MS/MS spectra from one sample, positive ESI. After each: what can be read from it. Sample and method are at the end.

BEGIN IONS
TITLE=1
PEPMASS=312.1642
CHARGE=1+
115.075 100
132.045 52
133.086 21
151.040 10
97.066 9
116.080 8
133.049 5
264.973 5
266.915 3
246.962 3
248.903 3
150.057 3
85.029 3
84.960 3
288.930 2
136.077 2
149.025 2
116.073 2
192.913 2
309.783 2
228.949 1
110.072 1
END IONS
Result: Small ions: 133.086 C6H13O3+, 115.075 C6H11O2+. Often a marker: 133.086 (polyethylene glycol unit); isomers are possible. Candidate ion formulas, none certain: C16H26NO3S+, score 0.10. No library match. Elutes at 1.0 min.

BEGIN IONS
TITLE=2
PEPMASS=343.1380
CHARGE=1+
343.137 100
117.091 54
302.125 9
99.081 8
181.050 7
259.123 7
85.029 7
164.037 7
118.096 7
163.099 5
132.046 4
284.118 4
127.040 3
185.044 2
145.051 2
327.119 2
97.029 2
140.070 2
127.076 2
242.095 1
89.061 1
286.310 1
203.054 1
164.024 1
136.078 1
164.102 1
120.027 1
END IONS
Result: Best ion formula, uncertain: C14H24NaO8+. The call may need more than this one scan. Elutes at 1.0 min.
Annotated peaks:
  99.081 C6H11O+
  117.091 C6H13O2+
  127.040 C6H7O3+
  181.050 C9H9O4+ (loss of C5H15NaO4)
  343.137 precursor

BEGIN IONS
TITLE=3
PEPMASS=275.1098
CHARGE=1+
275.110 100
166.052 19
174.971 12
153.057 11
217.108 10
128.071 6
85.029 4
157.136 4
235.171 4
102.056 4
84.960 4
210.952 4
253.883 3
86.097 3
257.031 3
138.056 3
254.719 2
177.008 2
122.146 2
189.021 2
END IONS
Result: Small ions: 85.029 C4H5O2+. Formula: undetermined. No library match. Elutes at 1.1 min.

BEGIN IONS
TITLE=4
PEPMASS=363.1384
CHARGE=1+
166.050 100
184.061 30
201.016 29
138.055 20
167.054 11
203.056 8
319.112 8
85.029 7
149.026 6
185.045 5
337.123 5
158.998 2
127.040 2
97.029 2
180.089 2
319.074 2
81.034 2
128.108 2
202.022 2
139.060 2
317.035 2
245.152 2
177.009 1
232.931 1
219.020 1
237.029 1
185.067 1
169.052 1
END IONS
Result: Likely formula C14H19NO9 ([M+NH4]+, ion C14H23N2O9+). Elutes at 1.1 min.
Annotated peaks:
  138.055 C7H8NO2+
  166.050 C8H8NO3+ (loss of C6H15NO6)
  184.061 C8H10NO4+ (loss of C6H13NO5)
  185.045 C8H9O5+ (loss of C6H14N2O4)
  203.056 C8H11O6+ (loss of C6H12N2O3)
  319.112 C12H19N2O8+ (loss of C2H4O)
  337.123 C12H21N2O9+ (loss of C2H2)

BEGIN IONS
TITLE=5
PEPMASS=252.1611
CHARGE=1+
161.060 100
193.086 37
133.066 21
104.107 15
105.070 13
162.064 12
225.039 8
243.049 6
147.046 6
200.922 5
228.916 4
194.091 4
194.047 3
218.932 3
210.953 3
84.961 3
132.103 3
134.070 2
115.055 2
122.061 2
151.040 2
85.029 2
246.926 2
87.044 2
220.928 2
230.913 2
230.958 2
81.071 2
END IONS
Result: Best ion formula, uncertain: C14H22NO3+. Some main peaks are unassigned, so the spectrum may be mixed. Elutes at 1.2 min.

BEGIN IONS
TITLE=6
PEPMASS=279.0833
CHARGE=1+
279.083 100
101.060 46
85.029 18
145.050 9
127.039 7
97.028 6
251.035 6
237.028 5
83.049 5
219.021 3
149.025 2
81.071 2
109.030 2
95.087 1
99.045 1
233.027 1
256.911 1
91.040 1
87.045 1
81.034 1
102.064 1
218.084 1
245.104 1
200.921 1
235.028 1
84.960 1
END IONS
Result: Tentatively phenylglucoside, OCC1OC(Oc2ccccc2)C(O)C(O)C1O or a related isomer (C12H16O6, [M+Na]+). Another ion of the same compound would help confirm this. Elutes at 1.2 min.
Annotated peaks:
  83.049 C5H7O+ (loss of C7H9NaO5)
  85.029 C4H5O2+ (loss of C8H11NaO4)
  97.028 C5H5O2+ (loss of C7H11NaO4)
  101.060 C5H9O2+ (loss of C7H7NaO4)
  127.039 C6H7O3+ (loss of C6H9NaO3)
  145.050 C6H9O4+ (loss of C6H7NaO2)
  279.083 precursor

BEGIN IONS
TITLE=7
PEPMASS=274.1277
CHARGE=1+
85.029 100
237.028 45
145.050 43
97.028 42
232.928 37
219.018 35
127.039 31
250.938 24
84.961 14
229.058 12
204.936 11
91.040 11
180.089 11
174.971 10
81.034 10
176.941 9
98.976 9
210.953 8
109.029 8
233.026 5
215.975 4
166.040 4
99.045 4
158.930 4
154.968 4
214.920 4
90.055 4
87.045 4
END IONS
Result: Tentatively phenylglucoside, OCC1OC(Oc2ccccc2)C(O)C(O)C1O or a related isomer (C12H16O6, [M+NH4]+). Elutes at 1.3 min.
Annotated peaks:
  81.034 C5H5O+ (loss of C7H15NO5)
  85.029 C4H5O2+ (loss of C8H15NO4)
  97.028 C5H5O2+ (loss of C7H15NO4)
  99.045 C5H7O2+ (loss of C7H13NO4)
  109.029 C6H5O2+ (loss of C6H15NO4)
  127.039 C6H7O3+ (loss of C6H13NO3)
  145.050 C6H9O4+ (loss of C6H11NO2)
Chance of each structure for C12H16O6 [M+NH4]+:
  phenylglucoside, OCC1OC(Oc2ccccc2)C(O)C(O)C1O: 0.65
  something else: 0.35

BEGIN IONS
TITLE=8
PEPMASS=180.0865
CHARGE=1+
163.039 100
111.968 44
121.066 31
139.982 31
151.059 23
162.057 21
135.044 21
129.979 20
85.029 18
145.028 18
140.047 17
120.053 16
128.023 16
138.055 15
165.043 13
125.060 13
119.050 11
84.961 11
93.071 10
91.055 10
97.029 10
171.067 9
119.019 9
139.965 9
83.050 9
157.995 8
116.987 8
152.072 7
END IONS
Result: Best ion formula, uncertain: C6H14NO5+. The call may need more than this one scan. Some main peaks are unassigned, so the spectrum may be mixed. Elutes at 1.3 min.

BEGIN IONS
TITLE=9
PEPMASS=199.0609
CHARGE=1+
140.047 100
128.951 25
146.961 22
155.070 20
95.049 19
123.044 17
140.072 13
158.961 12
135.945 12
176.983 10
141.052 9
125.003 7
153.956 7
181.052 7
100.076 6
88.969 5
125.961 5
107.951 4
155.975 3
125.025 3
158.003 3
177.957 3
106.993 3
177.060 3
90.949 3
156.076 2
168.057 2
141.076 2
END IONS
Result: Tentatively Syringic acid, COc1cc(C(=O)O)cc(OC)c1O or a related isomer (C9H10O5, [M+H]+). Likely class: Benzene and substituted derivatives. Elutes at 1.3 min.
Annotated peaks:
  95.049 C6H7O+ (loss of C3H4O4)
  123.044 C7H7O2+ (loss of C2H4O3)
  140.047 C7H8O3+•
  155.070 C8H11O3+ (loss of CO2)
Chance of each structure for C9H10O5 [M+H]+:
  Syringic acid, COc1cc(C(=O)O)cc(OC)c1O: 0.42
  3-Hydroxy-4,5-dimethoxybenzoic acid, COc1cc(C(=O)O)cc(O)c1OC: 0.18
  something else: 0.40

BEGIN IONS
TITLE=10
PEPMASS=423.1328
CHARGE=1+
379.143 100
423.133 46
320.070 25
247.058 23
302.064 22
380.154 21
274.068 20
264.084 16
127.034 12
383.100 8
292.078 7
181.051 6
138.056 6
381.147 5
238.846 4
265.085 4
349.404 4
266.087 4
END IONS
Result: Losses from the precursor: CO2 to 379.143. Candidate ion formulas, none certain: C18H23N4O6S+, score 0.17. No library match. Elutes at 1.3 min.

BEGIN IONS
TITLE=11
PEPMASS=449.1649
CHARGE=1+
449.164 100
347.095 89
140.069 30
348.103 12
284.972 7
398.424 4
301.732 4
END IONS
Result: Likely formula C17H30O12 ([M+Na]+, ion C17H30NaO12+). Another ion of the same compound would help confirm this. Elutes at 1.4 min.
Annotated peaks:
  347.095 C12H20NaO10+ (loss of C5H10O2)
  449.164 precursor

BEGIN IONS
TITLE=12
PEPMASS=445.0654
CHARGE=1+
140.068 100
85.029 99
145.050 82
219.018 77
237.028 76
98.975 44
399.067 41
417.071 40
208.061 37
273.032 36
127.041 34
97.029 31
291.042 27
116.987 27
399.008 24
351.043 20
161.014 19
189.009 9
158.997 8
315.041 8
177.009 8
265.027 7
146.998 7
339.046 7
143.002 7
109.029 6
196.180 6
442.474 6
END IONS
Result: Losses from the precursor: CO to 417.071. Small ions: 109.029 C6H5O2+, 97.029 C5H5O2+, 85.029 C4H5O2+. Formula: undetermined. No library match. Elutes at 1.4 min.

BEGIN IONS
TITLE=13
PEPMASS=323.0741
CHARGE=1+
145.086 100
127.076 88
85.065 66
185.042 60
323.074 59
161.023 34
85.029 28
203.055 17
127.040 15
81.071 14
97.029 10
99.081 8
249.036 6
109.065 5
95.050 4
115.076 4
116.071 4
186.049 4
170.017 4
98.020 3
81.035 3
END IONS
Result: Tentatively Benzoic acid + 1O, O-Hex, O=C(O)c1ccccc1OC1OC(CO)C(O)C(O)C1O or a related isomer (C13H16O8, [M+Na]+). Elutes at 1.4 min.
Annotated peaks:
  81.071 C6H9+
  85.029 C4H5O2+
  85.065 C5H9O+
  95.050 C6H7O+
  97.029 C5H5O2+
  99.081 C6H11O+
  109.065 C7H9O+
  115.076 C6H11O2+
  127.076 C7H11O2+ (loss of C6H5NaO6)
  145.086 C7H13O3+ (loss of C6H3NaO5)
  161.023 C9H5O3+ (loss of C4H11NaO5)
  185.042 C6H10NaO5+ (loss of C7H6O3)
  203.055 C8H11O6+ (loss of C5H5NaO2)
  249.036 C10H10NaO6+ (loss of C3H6O2)
  323.074 precursor

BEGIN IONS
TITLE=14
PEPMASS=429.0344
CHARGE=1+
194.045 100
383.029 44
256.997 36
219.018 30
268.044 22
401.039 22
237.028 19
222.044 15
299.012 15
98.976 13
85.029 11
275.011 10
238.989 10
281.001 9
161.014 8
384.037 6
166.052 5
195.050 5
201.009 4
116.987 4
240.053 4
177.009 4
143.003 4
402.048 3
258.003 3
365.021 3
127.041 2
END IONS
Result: Losses from the precursor: CO to 401.039, CH2O2 to 383.029. Small ions: 85.029 C4H5O2+. Formula: undetermined. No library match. Elutes at 1.4 min.

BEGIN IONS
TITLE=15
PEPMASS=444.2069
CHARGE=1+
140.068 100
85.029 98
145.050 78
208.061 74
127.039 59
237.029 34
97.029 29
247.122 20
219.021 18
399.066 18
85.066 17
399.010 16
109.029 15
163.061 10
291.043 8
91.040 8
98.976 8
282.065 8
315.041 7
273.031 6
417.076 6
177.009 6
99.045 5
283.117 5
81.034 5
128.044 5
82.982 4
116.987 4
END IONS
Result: Composition C17H34NO12+; not identified further. Elutes at 1.4 min.
Annotated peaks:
  81.034 C5H5O+
  85.029 C4H5O2+
  85.066 C5H9O+
  91.040 C3H7O3+
  97.029 C5H5O2+
  99.045 C5H7O2+
  109.029 C6H5O2+
  127.039 C6H7O3+
  145.050 C6H9O4+
  208.061 C10H10NO4+
  283.117 C14H19O6+ (loss of C3H15NO6)

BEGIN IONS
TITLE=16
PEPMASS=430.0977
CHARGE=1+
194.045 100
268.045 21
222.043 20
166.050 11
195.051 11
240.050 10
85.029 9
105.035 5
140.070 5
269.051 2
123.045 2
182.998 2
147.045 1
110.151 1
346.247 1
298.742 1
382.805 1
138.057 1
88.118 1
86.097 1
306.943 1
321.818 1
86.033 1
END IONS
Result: Likely formula C17H19NO12 ([M+H]+, ion C17H20NO12+). Elutes at 1.5 min.
Annotated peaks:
  85.029 C4H5O2+
  140.070 C7H10NO2+
  166.050 C8H8NO3+
  194.045 C9H8NO4+
  240.050 C10H10NO6+ (loss of C7H10O6)
  268.045 C11H10NO7+ (loss of C6H10O5)

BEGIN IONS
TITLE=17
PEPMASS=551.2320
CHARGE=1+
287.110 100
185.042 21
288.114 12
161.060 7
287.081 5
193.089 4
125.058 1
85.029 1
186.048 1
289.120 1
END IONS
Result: Best ion formula, uncertain: C22H40NaO14+. Elutes at 1.5 min.
Annotated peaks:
  161.060 C10H9O2+
  185.042 C6H10NaO5+
  287.110 C11H20NaO7+

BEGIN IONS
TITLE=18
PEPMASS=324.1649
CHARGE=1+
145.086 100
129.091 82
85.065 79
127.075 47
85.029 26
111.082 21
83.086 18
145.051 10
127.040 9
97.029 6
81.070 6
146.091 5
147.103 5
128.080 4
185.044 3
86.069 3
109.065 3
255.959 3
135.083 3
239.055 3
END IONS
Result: Best ion formula, uncertain: C13H26NO8+. Another ion of the same compound would help confirm this. Elutes at 1.5 min.
Annotated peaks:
  81.070 C6H9+
  83.086 C6H11+
  85.029 C4H5O2+
  85.065 C5H9O+
  97.029 C5H5O2+
  127.075 C7H11O2+ (loss of C6H15NO6)
  129.091 C7H13O2+ (loss of C6H13NO6)
  145.086 C7H13O3+ (loss of C6H13NO5)

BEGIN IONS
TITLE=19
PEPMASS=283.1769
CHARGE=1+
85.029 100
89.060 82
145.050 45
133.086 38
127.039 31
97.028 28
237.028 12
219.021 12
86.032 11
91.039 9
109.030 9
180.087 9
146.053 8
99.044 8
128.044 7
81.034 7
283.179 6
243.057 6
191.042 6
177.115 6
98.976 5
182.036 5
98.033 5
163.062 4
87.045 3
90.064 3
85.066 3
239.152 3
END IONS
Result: Tentatively Hexaethylene glycol, OCCOCCOCCOCCOCCOCCO (C12H26O7, [M+H]+). This scan alone may not settle the call. Elutes at 1.6 min.
Annotated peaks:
  81.034 C5H5O+
  85.029 C4H5O2+ (loss of C8H22O5)
  89.060 C4H9O2+ (loss of C8H18O5)
  91.039 C3H7O3+ (loss of C9H20O4)
  97.028 C5H5O2+ (loss of C7H22O5)
  99.044 C5H7O2+ (loss of C7H20O5)
  127.039 C6H7O3+ (loss of C6H20O4)
  133.086 C6H13O3+ (loss of C6H14O4)
  145.050 C6H9O4+ (loss of C6H18O3)
Chance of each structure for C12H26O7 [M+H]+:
  Hexaethylene glycol, OCCOCCOCCOCCOCCOCCO: 0.70
  something else: 0.30

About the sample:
Sample origin: Zea mays with Bacillus subtilis
Acquired on: Q-Exactive
Preparation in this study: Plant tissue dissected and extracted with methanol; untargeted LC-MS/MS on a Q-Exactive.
Extract: methanol
Material: corn plant tissue
Treatment: Bacillus subtilis inoculation
Project: Corn-Bacillus Interaction V
Repository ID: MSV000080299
